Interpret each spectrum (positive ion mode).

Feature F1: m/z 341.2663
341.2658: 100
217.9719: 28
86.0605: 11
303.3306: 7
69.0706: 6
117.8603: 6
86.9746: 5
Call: The ion is C18H38NaO4+. This ion alone may not settle the call. Retention 632 s.

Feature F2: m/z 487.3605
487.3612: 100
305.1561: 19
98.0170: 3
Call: Tentative composition C25H52NaO7+. This ion alone may not settle the call. Retention 638 s.

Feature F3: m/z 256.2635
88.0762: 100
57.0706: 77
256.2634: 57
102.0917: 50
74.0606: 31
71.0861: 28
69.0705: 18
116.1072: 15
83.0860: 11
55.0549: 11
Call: Likely Palmitamide, CCCCCCCCCCCCCCCC(N)=O or a close isomer (C16H33NO, [M+H]+). Class: Fatty Acyls. Retention 647 s.
Structure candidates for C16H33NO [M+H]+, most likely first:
Palmitamide, CCCCCCCCCCCCCCCC(N)=O 0.88
something else 0.12
Annotated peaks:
256.2634: C16H34NO+ (precursor)
116.1072: C6H14NO+
102.0917: C5H12NO+
88.0762: C4H10NO+
83.0860: C6H11+
74.0606: C3H8NO+
71.0861: C5H11+
69.0705: C5H9+
57.0706: C4H9+
55.0549: C4H7+

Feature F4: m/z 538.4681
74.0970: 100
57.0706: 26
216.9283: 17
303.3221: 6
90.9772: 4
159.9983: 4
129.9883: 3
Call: Tentative composition C29H64NO7+. This scan alone may not settle the call. Retention 644 s.
Annotated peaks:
57.0706: C4H9+

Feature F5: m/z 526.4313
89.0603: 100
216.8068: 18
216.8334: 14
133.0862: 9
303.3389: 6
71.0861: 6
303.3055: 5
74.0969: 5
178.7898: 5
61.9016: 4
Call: Tentative composition C27H60NO8+. Class: Organooxygen compounds. Retention 648 s.
Structure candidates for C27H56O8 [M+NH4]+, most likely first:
CCCCCCCCOCCOCCOCCOCCOCCOCCOCCOCCCCC 0.09
CCCCCCCCCCCCCOCCOCCOCCOCCOCCOCCOCCO 0.04
something else 0.87
Annotated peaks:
71.0861: C5H11+

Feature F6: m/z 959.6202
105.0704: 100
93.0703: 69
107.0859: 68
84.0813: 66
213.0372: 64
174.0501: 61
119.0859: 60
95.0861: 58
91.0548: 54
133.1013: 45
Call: [M+NH4]+ of C53H83NO13; a weak lead is CCOC1CCC(CC(C)C2CC(=O)C(C)C=C(C)C(O)C(OC)C(=O)C(C)CC(C)C=CC=CC=C(C)C(OC)CC3CCC(C)C(O)(O3)C(=O)C(=O)N3CCCCC3C(=O)O2)CC1OC or something close to it. Retention 619 s.
Structure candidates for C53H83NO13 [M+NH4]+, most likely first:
COC1CC2CCC(C)C(O)(O2)C(=O)C(=O)N2CCCCC2C(=O)OC(C(C)CC2CCC(OC)C(OC)C2)CC(=O)C(C)C=C(C)C(OC)C(OC)C(=O)C(C)CC(C)C=CC=CC=C1C 0.05
COC1CC(CC(C)C2CC(=O)C(C)C=C(C)C(O)C(OC)C(=O)C(C)CC(C)C=CC=CC=C(C)C(OC(C)C)CC3CCC(C)C(O)(O3)C(=O)C(=O)N3CCCCC3C(=O)O2)CCC1O 0.05
COC1CC(CC(C)C2CC(=O)C(C)C=C(C)C(O)C(OC)C(=O)C(C)CC(C)C=CC=CC=C(C)C(C)CC3CCC(C)C(O)(O3)C(=O)C(=O)N3CCCCC3C(=O)O2)CCC1OCCO 0.04
CCOC1CCC(CC(C)C2CC(=O)C(C)C=C(C)C(O)C(OC)C(=O)C(C)CC(C)C=CC=CC=C(C)C(OC)CC3CCC(C)C(O)(O3)C(=O)C(=O)N3CCCCC3C(=O)O2)CC1OC 0.04
something else 0.82
Annotated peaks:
133.1013: C10H13+
119.0859: C9H11+
107.0859: C8H11+
105.0704: C8H9+
95.0861: C7H11+
93.0703: C7H9+
91.0548: C7H7+
84.0813: C5H10N+

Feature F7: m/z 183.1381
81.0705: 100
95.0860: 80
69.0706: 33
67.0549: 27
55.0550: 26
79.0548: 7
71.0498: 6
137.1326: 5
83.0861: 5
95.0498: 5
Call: Ion C11H19O2+, likely [M+H]+ of C11H18O2; structure open. Retention 623 s.
Annotated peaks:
137.1326: C10H17+ (CH2O2 lost)
95.0860: C7H11+ (C4H8O2 lost)
95.0498: C6H7O+ (C5H12O lost)
83.0861: C6H11+
81.0705: C6H9+
79.0548: C6H7+
71.0498: C4H7O+
69.0706: C5H9+
67.0549: C5H7+
55.0550: C4H7+

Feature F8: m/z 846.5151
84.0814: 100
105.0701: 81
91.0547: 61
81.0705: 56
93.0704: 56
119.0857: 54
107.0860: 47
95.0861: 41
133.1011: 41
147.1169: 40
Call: Low-mass fragments fit 147.1169 C11H15+, 133.1011 C10H13+, 119.0857 C9H11+, 107.0860 C8H11+, 105.0701 C8H9+, 95.0861 C7H11+, 93.0704 C7H9+, 91.0547 C7H7+, 84.0814 C5H10N+, 81.0705 C6H9+. Possible markers: 91.0547 (benzyl or tropylium), 84.0814 (lysine or pipecolate immonium). Retention 619 s.

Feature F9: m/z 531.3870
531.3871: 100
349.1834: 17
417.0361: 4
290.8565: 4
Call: Tentative composition C27H56NaO8+. Class: Organooxygen compounds. Retention 637 s.
Annotated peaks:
531.3871: C27H56NaO8+ (precursor)
349.1834: C14H30NaO8+

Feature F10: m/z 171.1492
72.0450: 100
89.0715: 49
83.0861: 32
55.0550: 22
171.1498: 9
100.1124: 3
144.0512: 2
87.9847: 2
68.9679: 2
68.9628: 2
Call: Ion C9H19N2O+, likely [M+H]+ of C9H18N2O; structure open. Retention 621 s.
Structure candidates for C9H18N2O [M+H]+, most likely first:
3-Cyclohexyl-1,1-dimethylurea, CN(C)C(=O)NC1CCCCC1 0.15
something else 0.85
Annotated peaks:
171.1498: C9H19N2O+ (precursor)
89.0715: C3H9N2O+ (C6H10 lost)
83.0861: C6H11+ (C3H8N2O lost)
72.0450: C3H6NO+ (C6H13N lost)
55.0550: C4H7+

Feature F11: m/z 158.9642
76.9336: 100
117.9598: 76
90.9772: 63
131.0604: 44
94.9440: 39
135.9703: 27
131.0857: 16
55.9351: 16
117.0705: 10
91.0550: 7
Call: Reads as inorganic or metal-containing ion. Retention 617 s.

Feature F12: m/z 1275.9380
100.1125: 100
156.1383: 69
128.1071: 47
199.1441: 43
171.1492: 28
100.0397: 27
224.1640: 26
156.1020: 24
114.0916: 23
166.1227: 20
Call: [M+NH4]+ of C66H119N11O12; a weak lead is CC=CCC(C)C(O)C1C(=O)NC(CC)C(=O)N(C)C(CC(C)C)C(=O)N(C)C(CC(C)C)C(=O)NC(C(C)C)C(=O)N(C)C(CC(C)C)C(=O)NC(C)C(=O)NC(C)C(=O)N(C)C(CC(C)C)C(=O)N(C)C(CC(C)C)C(=O)N(C)C(C(C)C)C(=O)N1C or something close to it. Retention 649 s.
Annotated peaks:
224.1640: C11H20N4O+•
199.1441: C10H19N2O2+
171.1492: C9H19N2O+
166.1227: C10H16NO+
156.1383: C9H18NO+
156.1020: C8H14NO2+
128.1071: C7H14NO+
114.0916: C6H12NO+
100.1125: C6H14N+
100.0397: C4H6NO2+

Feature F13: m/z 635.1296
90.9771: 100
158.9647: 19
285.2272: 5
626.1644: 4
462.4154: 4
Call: Reads as inorganic or metal-containing ion. Retention 644 s.

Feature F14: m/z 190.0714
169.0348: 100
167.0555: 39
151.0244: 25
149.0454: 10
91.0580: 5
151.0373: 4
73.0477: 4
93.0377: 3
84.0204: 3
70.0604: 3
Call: Reads as siloxane background ion. Retention 635 s.

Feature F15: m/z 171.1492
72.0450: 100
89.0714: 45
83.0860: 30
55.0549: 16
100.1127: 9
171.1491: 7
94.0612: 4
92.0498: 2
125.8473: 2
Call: Ion C9H19N2O+, likely [M+H]+ of C9H18N2O; structure open. Retention 647 s.
Structure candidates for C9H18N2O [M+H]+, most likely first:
3-Cyclohexyl-1,1-dimethylurea, CN(C)C(=O)NC1CCCCC1 0.15
something else 0.85
Annotated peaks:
171.1491: C9H19N2O+ (precursor)
100.1127: C6H14N+ (C3H5NO lost)
89.0714: C3H9N2O+ (C6H10 lost)
83.0860: C6H11+ (C3H8N2O lost)
72.0450: C3H6NO+ (C6H13N lost)
55.0549: C4H7+

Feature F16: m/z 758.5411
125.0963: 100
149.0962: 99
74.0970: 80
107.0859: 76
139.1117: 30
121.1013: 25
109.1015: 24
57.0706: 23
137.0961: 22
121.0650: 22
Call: Tentative composition C41H76NO11+. Retention 653 s.
Annotated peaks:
149.0962: C10H13O+
139.1117: C9H15O+
137.0961: C9H13O+
125.0963: C8H13O+
121.1013: C9H13+
121.0650: C8H9O+
109.1015: C8H13+
107.0859: C8H11+
57.0706: C4H9+

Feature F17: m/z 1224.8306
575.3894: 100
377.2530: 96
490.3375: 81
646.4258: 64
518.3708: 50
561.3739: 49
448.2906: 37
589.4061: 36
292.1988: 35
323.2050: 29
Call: Ion C62H111N11NaO12+, likely [M+Na]+ of C62H111N11O12; structure open. Retention 649 s.
Structure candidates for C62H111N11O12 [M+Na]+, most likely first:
CC=CCC(C)C(O)C1C(=O)NC(CC)C(=O)N(C)CC(=O)N(C)C(CC(C)C)C(=O)NC(C(C)C)C(=O)N(C)C(CC(C)C)C(=O)NC(C)C(=O)NC(C)C(=O)N(C)C(CC(C)C)C(=O)N(CC)C(C(C)C)C(=O)N(C)C(C(C)C)C(=O)N1C 0.05
CC=CCC(C)C(C)C1C(=O)NC(CC)C(=O)N(C)CC(=O)N(C)C(CC(C)C)C(=O)NC(C(C)C)C(=O)N(C)C(CC(C)C)C(=O)NC(C)C(=O)NC(C)C(=O)N(C)C(CC(C)C)C(=O)N(C)C(CC(C)C)C(=O)N(C)C(C(C)O)C(=O)N1C 0.05
CC=CCC(C)C(O)C1C(=O)NC(CC)C(=O)N(C)CC(=O)N(C)C(C(C)CC)C(=O)NC(C(C)C)C(=O)N(C)C(CC(C)C)C(=O)NC(C)C(=O)NC(C)C(=O)N(C)C(CC(C)C)C(=O)N(C)C(CC(C)C)C(=O)N(C)C(C(C)C)C(=O)N1C 0.04
CC=CC(C)C(O)C1C(O)=NC(CC)C(=O)N(C)CC(=O)N(C)C(CC(C)C)C(O)=NC(C(C)C)C(=O)N(C)C(CC(C)C)C(O)=NC(C)C(O)=NC(C)C(=O)N(C)C(CC(C)C)C(=O)N(C)C(CC(C)C)C(=O)N(C)C(CC(C)C)C(=O)N1C 0.03
something else 0.83
Annotated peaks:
292.1988: C11H26N5O4+

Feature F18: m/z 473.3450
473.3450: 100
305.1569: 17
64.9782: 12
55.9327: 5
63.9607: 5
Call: Tentative composition C24H50NaO7+. Retention 623 s.

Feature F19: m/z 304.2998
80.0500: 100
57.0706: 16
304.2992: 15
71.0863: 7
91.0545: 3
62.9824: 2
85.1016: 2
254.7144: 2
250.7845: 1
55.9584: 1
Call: [M]+ of C21H38N; a weak lead is Cetylpyridinium, CCCCCCCCCCCCCCCC[n+]1ccccc1 or something close to it. Class: Pyridines and derivatives. Retention 647 s.
Structure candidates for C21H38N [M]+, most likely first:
Cetylpyridinium, CCCCCCCCCCCCCCCC[n+]1ccccc1 0.57
something else 0.43
Annotated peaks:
304.2992: C21H38N+ (precursor)
80.0500: C5H6N+
71.0863: C5H11+
57.0706: C4H9+

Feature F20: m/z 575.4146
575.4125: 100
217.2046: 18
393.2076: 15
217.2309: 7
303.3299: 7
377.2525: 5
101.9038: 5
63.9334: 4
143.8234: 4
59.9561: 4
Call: Tentative composition C29H60NaO9+. This ion alone may not settle the call. Retention 637 s.

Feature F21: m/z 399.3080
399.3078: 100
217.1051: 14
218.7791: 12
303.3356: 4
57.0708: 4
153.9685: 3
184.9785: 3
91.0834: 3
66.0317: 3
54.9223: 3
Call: The ion is C21H44NaO5+. This ion alone may not settle the call. Retention 640 s.

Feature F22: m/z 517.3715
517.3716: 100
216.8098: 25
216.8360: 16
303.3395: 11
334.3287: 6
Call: The ion is C26H54NaO8+. This ion alone may not settle the call. Retention 629 s.

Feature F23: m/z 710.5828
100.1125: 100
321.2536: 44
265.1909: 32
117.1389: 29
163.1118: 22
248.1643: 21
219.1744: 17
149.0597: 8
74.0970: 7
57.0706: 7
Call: Tentative composition C44H76N3O4+. Retention 636 s.
Annotated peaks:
321.2536: C19H33N2O2+
265.1909: C15H25N2O2+
248.1643: C15H22NO2+
219.1744: C15H23O+
163.1118: C11H15O+
149.0597: C9H9O2+
117.1389: C6H17N2+
100.1125: C6H14N+
74.0970: C4H12N+
57.0706: C4H9+

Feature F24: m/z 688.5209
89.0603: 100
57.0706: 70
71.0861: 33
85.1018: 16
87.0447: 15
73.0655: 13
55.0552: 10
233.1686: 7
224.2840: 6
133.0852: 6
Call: [M+NH4]+ of C34H70O12; a weak lead is CCCCCCCCCCCCOCCOCCOCCOCCOCCOCCOCCOCCOCCOCCOCCO or something close to it. Class: Organooxygen compounds. Retention 624 s.
Structure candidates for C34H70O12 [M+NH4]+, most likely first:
CCCCCCCCCCCCOCCOCCOCCOCCOCCOCCOCCOCCOCCOCCOCCO 0.55
something else 0.45
Annotated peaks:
133.0852: C6H13O3+
89.0603: C4H9O2+
87.0447: C4H7O2+
85.1018: C6H13+
73.0655: C4H9O+
71.0861: C5H11+
57.0706: C4H9+
55.0552: C4H7+

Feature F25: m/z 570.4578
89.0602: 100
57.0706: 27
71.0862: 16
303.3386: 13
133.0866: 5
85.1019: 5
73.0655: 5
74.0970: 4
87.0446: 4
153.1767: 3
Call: [M+NH4]+ of C29H60O9; a weak lead is CCCCCCCCCCCCCOCCOCCOCCOCCOCCOCCOCCOCCO or something close to it. Class: Organooxygen compounds. Retention 642 s.
Structure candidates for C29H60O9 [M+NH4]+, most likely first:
CCCCCCCCCCCCCOCCOCCOCCOCCOCCOCCOCCOCCO 0.52
CC(C)CCCCCCCCCCOCCOCCOCCOCCOCCOCCOCCOCCO 0.05
CCCCCCCCCCCC(C)OCCOCCOCCOCCOCCOCCOCCOCCO 0.04
something else 0.39
Annotated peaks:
133.0866: C6H13O3+
89.0602: C4H9O2+
85.1019: C6H13+
73.0655: C4H9O+
71.0862: C5H11+
57.0706: C4H9+

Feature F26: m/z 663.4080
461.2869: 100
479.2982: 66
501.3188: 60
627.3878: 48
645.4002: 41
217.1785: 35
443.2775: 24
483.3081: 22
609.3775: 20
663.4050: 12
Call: Ion C35H60NaO10+, likely [M+Na]+ of C35H60O10; structure open. Retention 643 s.
Structure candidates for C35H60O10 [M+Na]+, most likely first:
CCC1(C2OC(C3OC(O)(CO)C(C)CC3C)CC2C)CCC(C2(C)CCC3(CC(O)C(C)C(C(C)CC=C(C)OO)O3)O2)O1 0.19
CCC1(C2OC(C3OC(O)(CO)C(C)CC3C)CC2C)CCC(C2(C)CCC3(CC(O)C(C)C(C(C)CC(C)C(=O)O)O3)O2)O1 (in silico) 0.04
something else 0.77
Annotated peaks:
663.4050: C35H60NaO10+ (precursor)
645.4002: C35H58NaO9+ (H2O lost)
501.3188: C28H46NaO6+
483.3081: C28H44NaO5+
479.2982: C25H44NaO7+
443.2775: C25H40NaO5+

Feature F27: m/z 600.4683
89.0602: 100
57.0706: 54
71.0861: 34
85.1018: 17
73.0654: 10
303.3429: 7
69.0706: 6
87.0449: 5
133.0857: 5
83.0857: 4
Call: Likely Polidocanol, CCCCCCCCCCCCOCCOCCOCCOCCOCCOCCOCCOCCOCCO or a close isomer (C30H62O10, [M+NH4]+). Class: Organooxygen compounds. Retention 626 s.
Structure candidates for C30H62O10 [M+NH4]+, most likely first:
Polidocanol, CCCCCCCCCCCCOCCOCCOCCOCCOCCOCCOCCOCCOCCO 0.88
something else 0.12
Annotated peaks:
133.0857: C6H13O3+
89.0602: C4H9O2+
87.0449: C4H7O2+
85.1018: C6H13+
73.0654: C4H9O+
71.0861: C5H11+
69.0706: C5H9+
57.0706: C4H9+

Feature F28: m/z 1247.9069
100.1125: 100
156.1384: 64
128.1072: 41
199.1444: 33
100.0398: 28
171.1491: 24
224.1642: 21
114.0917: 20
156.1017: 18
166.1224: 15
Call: Ion C64H119N12O12+, likely [M+NH4]+ of C64H115N11O12; structure open. Class: Peptidomimetics. Retention 644 s.
Structure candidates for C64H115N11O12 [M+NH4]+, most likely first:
CC=CCC(C)C(O)C1C(=O)NC(CC)C(=O)N(C)CC(=O)N(C)C(CC(C)C)C(=O)NC(C(C)C)C(=O)N(C)C(CC(C)C)C(=O)NC(C(C)C)C(=O)NC(C)C(=O)N(C)C(CC(C)C)C(=O)N(C)C(CC(C)C)C(=O)N(C)C(C(C)C)C(=O)N1C 0.19
CC=CCC(C)C(O)C1C(=O)NC(CCC)C(=O)N(C)CC(=O)N(C)C(CC(C)C)C(=O)NC(CC(C)C)C(=O)N(C)C(CC(C)C)C(=O)NC(C)C(=O)NC(C)C(=O)N(C)C(CC(C)C)C(=O)N(C)C(CC(C)C)C(=O)N(C)C(C(C)C)C(=O)N1C 0.03
something else 0.78
Annotated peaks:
224.1642: C13H22NO2+
199.1444: C10H19N2O2+
171.1491: C9H19N2O+
166.1224: C10H16NO+
156.1384: C9H18NO+
156.1017: C8H14NO2+
128.1072: C7H14NO+
114.0917: C6H12NO+
100.1125: C6H14N+
100.0398: C4H6NO2+

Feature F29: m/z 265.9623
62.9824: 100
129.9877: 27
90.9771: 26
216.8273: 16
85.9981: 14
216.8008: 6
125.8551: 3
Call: Reads as inorganic or metal-containing ion. Retention 642 s.

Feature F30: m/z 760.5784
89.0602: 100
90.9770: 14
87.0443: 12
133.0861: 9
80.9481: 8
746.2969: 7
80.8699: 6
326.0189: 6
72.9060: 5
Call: Ion C38H82NO13+, likely [M+NH4]+ of C38H78O13; structure open. Class: Organooxygen compounds. This scan alone may not settle the call. Retention 646 s.
Structure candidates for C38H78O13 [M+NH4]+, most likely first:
CCCCCCCCCCCCCCOCCOCCOCCOCCOCCOCCOCCOCCOCCOCCOCCOCCO 0.26
something else 0.74
Annotated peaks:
133.0861: C6H13O3+
89.0602: C4H9O2+
87.0443: C4H7O2+

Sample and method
Acquired on: Q Exactive HF
Study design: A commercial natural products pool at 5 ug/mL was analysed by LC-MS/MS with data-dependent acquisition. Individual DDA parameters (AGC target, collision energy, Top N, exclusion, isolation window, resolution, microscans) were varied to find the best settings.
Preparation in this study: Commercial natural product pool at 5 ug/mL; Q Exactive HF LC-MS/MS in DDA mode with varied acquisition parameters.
Dose: 5 ug/mL
Material: commercial natural products pool
Method: DDA, NCE 50
Data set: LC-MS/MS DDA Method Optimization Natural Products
